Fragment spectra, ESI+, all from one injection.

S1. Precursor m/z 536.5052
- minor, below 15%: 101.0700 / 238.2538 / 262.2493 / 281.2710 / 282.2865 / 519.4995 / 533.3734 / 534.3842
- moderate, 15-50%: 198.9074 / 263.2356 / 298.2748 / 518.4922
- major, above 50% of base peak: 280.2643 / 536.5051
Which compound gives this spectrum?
Ion formula C34H66NO3+; adduct and structure open. A better scan would help confirm this. Elutes at 9.0 min.

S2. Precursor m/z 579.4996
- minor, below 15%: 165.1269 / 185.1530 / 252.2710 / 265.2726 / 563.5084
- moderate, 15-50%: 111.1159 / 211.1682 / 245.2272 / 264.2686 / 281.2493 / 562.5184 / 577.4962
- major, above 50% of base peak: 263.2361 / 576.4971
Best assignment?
Best ion formula, uncertain: C36H67O5+. A better scan would help confirm this. Elutes at 8.9 min.

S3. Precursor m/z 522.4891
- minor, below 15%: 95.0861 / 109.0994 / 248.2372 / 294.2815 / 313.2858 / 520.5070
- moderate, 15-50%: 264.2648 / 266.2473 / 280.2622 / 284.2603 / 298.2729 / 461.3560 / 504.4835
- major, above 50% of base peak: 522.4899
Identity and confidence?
No confident formula. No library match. Elutes at 8.7 min.

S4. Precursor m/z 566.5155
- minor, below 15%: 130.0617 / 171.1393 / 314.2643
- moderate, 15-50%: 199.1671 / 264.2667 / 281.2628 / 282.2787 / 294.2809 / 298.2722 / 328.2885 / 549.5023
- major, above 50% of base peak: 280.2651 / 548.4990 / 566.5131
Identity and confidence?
Best ion formula, uncertain: C35H68NO4+. A better scan would help confirm this. Elutes at 8.9 min.

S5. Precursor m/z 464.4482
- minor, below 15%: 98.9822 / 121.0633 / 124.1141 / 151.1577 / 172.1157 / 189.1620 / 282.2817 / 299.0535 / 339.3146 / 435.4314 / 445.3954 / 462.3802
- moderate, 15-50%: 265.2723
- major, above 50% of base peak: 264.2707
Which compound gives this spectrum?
Ion formula C30H58NO2+; adduct and structure open. A better scan would help confirm this. Elutes at 8.8 min.

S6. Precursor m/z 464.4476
- minor, below 15%: 95.0842 / 98.9832 / 224.2034 / 252.2694 / 282.2778 [C18H36NO+] / 283.1756 / 340.3296 / 419.4099 / 434.4353 / 446.4295 / 462.3726
- moderate, 15-50%: 265.2710
- major, above 50% of base peak: 264.2681 [C18H34N+] / 464.4467 [C30H58NO2+ precursor]
Annotation?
Ion formula C30H58NO2+; adduct and structure open. A better scan would help confirm this. Elutes at 8.8 min.

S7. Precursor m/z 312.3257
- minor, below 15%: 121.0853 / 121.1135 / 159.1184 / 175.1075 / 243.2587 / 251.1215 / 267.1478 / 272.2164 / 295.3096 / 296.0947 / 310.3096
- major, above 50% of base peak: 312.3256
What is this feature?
Best ion formula, uncertain: C20H42NO+. Elutes at 8.9 min.

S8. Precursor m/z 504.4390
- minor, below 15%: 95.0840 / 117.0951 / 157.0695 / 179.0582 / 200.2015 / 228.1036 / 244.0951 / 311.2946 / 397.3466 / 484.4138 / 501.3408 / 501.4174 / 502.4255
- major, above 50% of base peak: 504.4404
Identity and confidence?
Tentative formulas, best first: C32H58NO3+, score 0.12. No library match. Elutes at 8.8 min.

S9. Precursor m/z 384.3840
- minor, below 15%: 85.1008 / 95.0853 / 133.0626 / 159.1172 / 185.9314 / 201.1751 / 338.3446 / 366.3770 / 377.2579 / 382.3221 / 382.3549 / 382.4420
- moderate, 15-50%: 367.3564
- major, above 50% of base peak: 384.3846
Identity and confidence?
Precursor loses NH3 to 367.3564. Tentative formulas, best first: C24H50NO2+, score 0.54. Top candidate: [M+H]+ of C24H49NO2. Assuming C24H50NO2+: main product ions: 367.3564 C24H47O2+, 95.0853 C7H11+, 85.1008 C6H13+. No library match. Elutes at 8.7 min.

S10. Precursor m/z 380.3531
- minor, below 15%: 96.0784 / 124.0751 [C7H10NO+] / 125.0808 / 332.3357 / 334.3463 [C23H44N+] / 336.3304 / 350.2681 / 351.3445 / 352.3514 / 362.3375 / 363.3430 / 378.3627
- moderate, 15-50%: 350.3419 [C23H44NO+]
- major, above 50% of base peak: 380.3523 [C24H46NO2+ precursor]
Identity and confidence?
Best ion formula, uncertain: C24H46NO2+. A better scan would help confirm this. Elutes at 8.9 min.

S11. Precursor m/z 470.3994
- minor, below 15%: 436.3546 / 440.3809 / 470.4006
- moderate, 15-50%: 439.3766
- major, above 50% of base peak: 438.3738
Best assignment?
Best ion formula, uncertain: C31H52NO2+. This ion alone may not settle the call. Elutes at 8.9 min.

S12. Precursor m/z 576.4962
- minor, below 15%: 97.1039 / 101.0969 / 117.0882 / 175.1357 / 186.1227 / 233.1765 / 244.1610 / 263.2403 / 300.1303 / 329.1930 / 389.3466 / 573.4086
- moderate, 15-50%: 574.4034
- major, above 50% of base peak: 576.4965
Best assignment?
Ion formula C34H67NNaO4+; adduct and structure open. This ion alone may not settle the call. Elutes at 9.0 min.

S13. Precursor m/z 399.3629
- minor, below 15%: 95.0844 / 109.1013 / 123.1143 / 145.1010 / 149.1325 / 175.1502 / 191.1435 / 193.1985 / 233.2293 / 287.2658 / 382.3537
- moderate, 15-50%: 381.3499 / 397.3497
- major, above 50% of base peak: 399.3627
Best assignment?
Ion formula C28H47O+; adduct and structure open. Elutes at 8.9 min.

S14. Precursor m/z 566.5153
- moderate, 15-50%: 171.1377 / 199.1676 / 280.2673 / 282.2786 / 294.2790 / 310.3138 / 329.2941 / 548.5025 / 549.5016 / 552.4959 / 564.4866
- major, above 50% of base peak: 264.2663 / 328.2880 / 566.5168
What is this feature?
Precursor loses H2O to 548.5025. Low-mass fragments fit 171.1377 C10H19O2+. No confident formula. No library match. Elutes at 8.9 min.

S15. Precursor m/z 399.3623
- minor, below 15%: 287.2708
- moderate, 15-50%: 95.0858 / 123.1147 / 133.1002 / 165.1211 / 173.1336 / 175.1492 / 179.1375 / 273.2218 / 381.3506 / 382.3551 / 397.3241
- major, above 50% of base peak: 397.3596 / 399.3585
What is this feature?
Ion C28H47O+, likely [M+H]+ of C28H46O; structure open. Elutes at 8.9 min.

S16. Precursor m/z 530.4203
- minor, below 15%: 110.0604 [C6H8NO+] / 136.0756 [C8H10NO+] / 144.0659 [C6H10NO3+] / 387.3810 / 424.3925 [C30H50N+] / 425.3767 [C30H49O+] / 441.4002 / 442.3980 / 443.4051 / 495.3819 [C33H51O3+] / 510.4857 / 528.4963
- moderate, 15-50%: 386.3772 [C27H48N+]
- major, above 50% of base peak: 530.4204 [C33H56NO4+ precursor]
What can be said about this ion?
Best ion formula, uncertain: C33H56NO4+. Elutes at 8.9 min.

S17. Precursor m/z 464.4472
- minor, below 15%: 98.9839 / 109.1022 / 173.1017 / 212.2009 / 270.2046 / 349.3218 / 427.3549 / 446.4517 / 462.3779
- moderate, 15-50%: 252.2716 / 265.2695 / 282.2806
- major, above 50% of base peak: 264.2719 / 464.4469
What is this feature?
Best ion formula, uncertain: C30H58NO2+. Some main peaks are unassigned, so the spectrum may be mixed. Elutes at 8.8 min.

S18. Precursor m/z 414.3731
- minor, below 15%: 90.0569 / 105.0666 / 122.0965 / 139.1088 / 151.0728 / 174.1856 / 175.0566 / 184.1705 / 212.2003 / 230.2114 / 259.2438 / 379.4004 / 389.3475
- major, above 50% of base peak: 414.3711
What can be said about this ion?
Best ion formula, uncertain: C28H48NO+. Elutes at 8.7 min.

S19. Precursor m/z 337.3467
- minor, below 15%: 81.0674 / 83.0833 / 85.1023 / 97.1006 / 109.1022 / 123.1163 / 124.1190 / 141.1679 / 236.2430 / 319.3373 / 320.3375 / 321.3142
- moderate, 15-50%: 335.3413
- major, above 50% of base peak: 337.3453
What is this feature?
Ion formula C23H45O+; adduct and structure open. A better scan would help confirm this. Elutes at 8.7 min.

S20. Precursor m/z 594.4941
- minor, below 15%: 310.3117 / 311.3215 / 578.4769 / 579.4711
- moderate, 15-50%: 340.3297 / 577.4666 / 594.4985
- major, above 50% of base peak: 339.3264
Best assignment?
Ion C32H68NO8+, likely [M+NH4]+ of C32H64O8; structure open. Some main peaks are unassigned, so the spectrum may be mixed. Elutes at 8.7 min.

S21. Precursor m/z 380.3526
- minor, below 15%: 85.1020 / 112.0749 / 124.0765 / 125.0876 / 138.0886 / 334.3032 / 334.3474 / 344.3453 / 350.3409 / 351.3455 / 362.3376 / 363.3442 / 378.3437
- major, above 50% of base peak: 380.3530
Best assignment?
Best ion formula, uncertain: C24H46NO2+. Elutes at 8.9 min.

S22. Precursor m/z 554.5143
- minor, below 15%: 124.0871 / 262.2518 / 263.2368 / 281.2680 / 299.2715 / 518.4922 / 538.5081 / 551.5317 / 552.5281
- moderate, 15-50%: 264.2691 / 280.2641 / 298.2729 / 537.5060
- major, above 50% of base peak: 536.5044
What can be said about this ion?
Ion formula C34H68NO4+; adduct and structure open. Elutes at 9.0 min.

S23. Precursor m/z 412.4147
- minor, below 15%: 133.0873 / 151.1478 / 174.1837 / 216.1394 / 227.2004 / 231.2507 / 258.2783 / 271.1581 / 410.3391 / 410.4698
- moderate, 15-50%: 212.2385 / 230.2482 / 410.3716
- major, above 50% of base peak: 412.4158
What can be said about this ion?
Best ion formula, uncertain: C26H54NO2+. Elutes at 9.0 min.

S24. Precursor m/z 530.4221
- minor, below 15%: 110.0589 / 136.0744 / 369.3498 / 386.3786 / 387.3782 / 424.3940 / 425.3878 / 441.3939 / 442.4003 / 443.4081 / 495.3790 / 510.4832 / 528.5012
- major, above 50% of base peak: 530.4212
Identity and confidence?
Best ion formula, uncertain: C33H56NO4+. A better scan would help confirm this. Elutes at 8.9 min.

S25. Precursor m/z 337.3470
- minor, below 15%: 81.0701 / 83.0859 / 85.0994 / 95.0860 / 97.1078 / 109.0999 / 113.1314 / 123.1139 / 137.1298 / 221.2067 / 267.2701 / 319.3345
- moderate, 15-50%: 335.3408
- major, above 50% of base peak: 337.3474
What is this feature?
Best ion formula, uncertain: C23H45O+. A better scan would help confirm this. Elutes at 8.7 min.

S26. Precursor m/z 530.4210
- minor, below 15%: 110.0598 [C6H8NO+] / 144.0656 [C6H10NO3+] / 369.3513 [C27H45+] / 387.3813 / 424.3892 / 425.3861 / 441.3984 / 442.4030 [C30H52NO+] / 443.4038 / 495.3819 [C33H51O3+] / 510.4891 / 528.5029
- moderate, 15-50%: 386.3781 [C27H48N+]
- major, above 50% of base peak: 530.4216 [C33H56NO4+ precursor]
What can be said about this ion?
Best ion formula, uncertain: C33H56NO4+. A better scan would help confirm this. Elutes at 8.9 min.

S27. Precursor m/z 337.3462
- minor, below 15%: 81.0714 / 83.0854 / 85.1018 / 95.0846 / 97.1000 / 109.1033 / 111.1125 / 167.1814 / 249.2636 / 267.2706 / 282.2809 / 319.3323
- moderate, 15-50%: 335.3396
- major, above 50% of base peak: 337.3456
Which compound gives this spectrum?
Best ion formula, uncertain: C23H45O+. A better scan would help confirm this. Elutes at 8.7 min.

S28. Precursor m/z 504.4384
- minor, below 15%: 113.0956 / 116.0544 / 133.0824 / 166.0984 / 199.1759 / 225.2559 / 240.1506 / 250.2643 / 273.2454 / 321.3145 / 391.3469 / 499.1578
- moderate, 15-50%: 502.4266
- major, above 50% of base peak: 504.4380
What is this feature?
Ion formula C30H59NNaO3+; adduct and structure open. This ion alone may not settle the call. Elutes at 8.8 min.

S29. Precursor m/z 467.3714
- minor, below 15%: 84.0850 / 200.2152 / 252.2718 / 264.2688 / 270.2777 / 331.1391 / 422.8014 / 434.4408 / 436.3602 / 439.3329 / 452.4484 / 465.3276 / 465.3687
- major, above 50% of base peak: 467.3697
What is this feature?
Best ion formula, uncertain: C26H52NaO5+. This ion alone may not settle the call. Elutes at 8.7 min.

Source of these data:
Species: Homo sapiens
Acquired on: maXis
Study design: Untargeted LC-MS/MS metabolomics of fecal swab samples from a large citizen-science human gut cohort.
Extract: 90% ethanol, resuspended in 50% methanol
Clinical group: unhealthy (not otherwise specified)
Material: feces
Dataset: AmericanGut3K dataset
Accession: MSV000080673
